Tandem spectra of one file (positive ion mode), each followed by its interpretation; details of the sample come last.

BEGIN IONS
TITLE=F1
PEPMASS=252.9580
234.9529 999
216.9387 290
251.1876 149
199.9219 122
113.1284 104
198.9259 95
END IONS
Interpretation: Reads as inorganic or metal-containing ion. It comes off at 3.3 min.

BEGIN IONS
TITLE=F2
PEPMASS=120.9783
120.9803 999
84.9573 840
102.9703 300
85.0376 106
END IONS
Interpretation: Reads as inorganic or metal-containing ion. This scan alone may not settle the call. It comes off at 3.3 min.

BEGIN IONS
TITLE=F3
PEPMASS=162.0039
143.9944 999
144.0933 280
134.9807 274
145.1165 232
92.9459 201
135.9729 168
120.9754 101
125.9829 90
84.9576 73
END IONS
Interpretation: Precursor loses H2O to 143.9944. Formula candidates: C4H4NO6+, score 0.84. If right, neutral C4H3NO6, [M+H]+. Assuming C4H4NO6+: assigned ions: 143.9944 C4H2NO5+, 125.9829 C4NO4+, 120.9754 C2HO6+. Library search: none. It comes off at 3.3 min.

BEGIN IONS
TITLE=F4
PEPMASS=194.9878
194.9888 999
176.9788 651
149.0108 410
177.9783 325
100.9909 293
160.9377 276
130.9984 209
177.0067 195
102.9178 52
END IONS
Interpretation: Tentative composition C6H4NaO6+. This scan alone may not settle the call. It comes off at 3.7 min.

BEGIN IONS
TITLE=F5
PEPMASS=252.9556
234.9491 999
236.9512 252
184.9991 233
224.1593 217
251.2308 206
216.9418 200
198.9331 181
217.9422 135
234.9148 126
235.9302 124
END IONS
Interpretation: Reads as inorganic or metal-containing ion. This scan alone may not settle the call. It comes off at 3.8 min.

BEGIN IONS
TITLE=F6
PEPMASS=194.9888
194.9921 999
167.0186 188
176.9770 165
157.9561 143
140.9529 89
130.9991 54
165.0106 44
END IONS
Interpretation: Tentative composition C6H4NaO6+. This scan alone may not settle the call. It comes off at 3.8 min.

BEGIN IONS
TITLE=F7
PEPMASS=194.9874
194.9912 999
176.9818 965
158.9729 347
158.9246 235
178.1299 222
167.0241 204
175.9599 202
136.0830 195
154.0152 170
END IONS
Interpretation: Reads as inorganic or metal-containing ion. This scan alone may not settle the call. It comes off at 3.9 min.

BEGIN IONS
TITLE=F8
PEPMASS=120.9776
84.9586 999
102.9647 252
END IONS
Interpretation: Reads as inorganic or metal-containing ion. This scan alone may not settle the call. It comes off at 3.9 min.

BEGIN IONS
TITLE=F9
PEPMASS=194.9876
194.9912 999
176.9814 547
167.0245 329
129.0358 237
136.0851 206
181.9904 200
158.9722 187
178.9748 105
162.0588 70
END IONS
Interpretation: Reads as inorganic or metal-containing ion. This scan alone may not settle the call. It comes off at 4.0 min.

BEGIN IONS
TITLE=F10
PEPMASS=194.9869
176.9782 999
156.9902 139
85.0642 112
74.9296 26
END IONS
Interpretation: Reads as inorganic or metal-containing ion. This scan alone may not settle the call. It comes off at 4.0 min.

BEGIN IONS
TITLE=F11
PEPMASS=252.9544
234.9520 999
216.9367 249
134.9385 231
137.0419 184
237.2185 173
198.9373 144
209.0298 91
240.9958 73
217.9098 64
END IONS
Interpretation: Reads as inorganic or metal-containing ion. This scan alone may not settle the call. It comes off at 4.1 min.

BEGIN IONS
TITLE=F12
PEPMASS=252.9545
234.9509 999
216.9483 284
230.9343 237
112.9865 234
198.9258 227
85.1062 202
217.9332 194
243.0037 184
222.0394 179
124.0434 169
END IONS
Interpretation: Reads as inorganic or metal-containing ion. This scan alone may not settle the call. It comes off at 4.2 min.

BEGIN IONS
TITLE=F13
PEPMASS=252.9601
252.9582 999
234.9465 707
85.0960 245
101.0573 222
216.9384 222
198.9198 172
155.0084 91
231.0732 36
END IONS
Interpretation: Reads as inorganic or metal-containing ion. This scan alone may not settle the call. It comes off at 4.2 min.

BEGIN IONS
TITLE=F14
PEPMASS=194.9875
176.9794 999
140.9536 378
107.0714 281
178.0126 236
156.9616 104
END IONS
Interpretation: Reads as inorganic or metal-containing ion. This scan alone may not settle the call. It comes off at 4.2 min.

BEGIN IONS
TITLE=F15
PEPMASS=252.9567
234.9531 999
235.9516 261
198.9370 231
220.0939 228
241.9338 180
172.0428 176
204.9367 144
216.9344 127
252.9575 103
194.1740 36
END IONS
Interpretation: Reads as inorganic or metal-containing ion. This scan alone may not settle the call. It comes off at 4.2 min.

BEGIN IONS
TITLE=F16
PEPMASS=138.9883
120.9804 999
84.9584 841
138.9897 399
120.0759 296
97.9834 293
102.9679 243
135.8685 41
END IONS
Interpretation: Reads as inorganic or metal-containing ion. This scan alone may not settle the call. It comes off at 4.4 min.

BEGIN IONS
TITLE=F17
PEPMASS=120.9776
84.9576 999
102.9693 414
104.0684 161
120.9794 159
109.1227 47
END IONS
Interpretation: Reads as inorganic or metal-containing ion. This scan alone may not settle the call. It comes off at 4.4 min.

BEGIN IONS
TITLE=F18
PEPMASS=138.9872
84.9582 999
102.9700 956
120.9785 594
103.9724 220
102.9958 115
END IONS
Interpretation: Reads as inorganic or metal-containing ion. This scan alone may not settle the call. It comes off at 4.4 min.

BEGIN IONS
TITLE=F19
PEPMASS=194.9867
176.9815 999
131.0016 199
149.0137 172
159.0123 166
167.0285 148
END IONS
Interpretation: Reads as inorganic or metal-containing ion. This scan alone may not settle the call. It comes off at 4.8 min.

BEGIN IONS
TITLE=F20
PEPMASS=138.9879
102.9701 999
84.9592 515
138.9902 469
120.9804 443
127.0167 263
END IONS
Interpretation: Reads as inorganic or metal-containing ion. This scan alone may not settle the call. It comes off at 4.9 min.

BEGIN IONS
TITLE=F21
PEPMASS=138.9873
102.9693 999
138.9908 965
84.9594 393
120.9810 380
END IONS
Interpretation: Reads as inorganic or metal-containing ion. This scan alone may not settle the call. It comes off at 5.0 min.

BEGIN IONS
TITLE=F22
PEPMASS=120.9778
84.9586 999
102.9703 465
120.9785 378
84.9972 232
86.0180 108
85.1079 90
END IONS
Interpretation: Reads as inorganic or metal-containing ion. This scan alone may not settle the call. It comes off at 5.0 min.

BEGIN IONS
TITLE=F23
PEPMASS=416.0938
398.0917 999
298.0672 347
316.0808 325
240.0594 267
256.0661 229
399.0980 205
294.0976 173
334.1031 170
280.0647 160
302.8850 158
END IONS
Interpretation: Precursor loses C6H8O6 to 240.0594. Formula candidates: C18H18ClF3N3O3+, score 0.12. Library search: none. It comes off at 5.0 min.

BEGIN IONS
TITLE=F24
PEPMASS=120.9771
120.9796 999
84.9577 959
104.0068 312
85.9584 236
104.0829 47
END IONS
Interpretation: Reads as inorganic or metal-containing ion. This scan alone may not settle the call. It comes off at 5.1 min.

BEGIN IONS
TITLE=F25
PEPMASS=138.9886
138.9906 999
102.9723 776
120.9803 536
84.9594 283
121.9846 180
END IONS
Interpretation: Reads as inorganic or metal-containing ion. It comes off at 5.1 min.

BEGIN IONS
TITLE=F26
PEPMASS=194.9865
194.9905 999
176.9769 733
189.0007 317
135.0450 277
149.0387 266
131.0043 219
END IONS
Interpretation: Reads as inorganic or metal-containing ion. This scan alone may not settle the call. It comes off at 5.1 min.

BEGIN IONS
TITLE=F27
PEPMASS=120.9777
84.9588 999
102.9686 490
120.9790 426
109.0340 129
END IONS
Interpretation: Reads as inorganic or metal-containing ion. This scan alone may not settle the call. It comes off at 5.1 min.

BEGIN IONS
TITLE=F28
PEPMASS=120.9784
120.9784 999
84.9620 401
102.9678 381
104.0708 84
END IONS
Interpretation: Reads as inorganic or metal-containing ion. It comes off at 5.1 min.

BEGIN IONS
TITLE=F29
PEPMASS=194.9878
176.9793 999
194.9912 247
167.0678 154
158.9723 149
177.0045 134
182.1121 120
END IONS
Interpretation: Formula candidates: C6H8ClO3S+, score 0.28. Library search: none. It comes off at 5.3 min.

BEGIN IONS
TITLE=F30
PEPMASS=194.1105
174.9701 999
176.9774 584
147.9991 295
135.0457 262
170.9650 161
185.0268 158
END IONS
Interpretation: Reads as inorganic or metal-containing ion. This scan alone may not settle the call. It comes off at 5.5 min.

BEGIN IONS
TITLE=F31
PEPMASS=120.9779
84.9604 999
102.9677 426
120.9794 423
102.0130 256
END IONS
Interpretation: Reads as inorganic or metal-containing ion. This scan alone may not settle the call. It comes off at 5.5 min.

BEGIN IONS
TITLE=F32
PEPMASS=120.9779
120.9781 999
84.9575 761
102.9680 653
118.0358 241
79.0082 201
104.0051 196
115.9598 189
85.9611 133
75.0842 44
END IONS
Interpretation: Tentative composition C3H5OS2+. Another ion of the same compound would help confirm this. It comes off at 5.6 min.

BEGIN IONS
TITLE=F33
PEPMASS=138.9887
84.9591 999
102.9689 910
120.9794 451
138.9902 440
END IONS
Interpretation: Reads as inorganic or metal-containing ion. It comes off at 5.6 min.

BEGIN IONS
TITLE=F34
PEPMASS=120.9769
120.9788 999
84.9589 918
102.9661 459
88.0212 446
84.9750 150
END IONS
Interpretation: Reads as inorganic or metal-containing ion. This scan alone may not settle the call. It comes off at 5.7 min.

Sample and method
Instrument: maXis
Run details: method: C18 reverse phase, ESI positive, maXis; run type: pooled QC
Title: Shiseido skin samples
Keywords: skin, beauty products
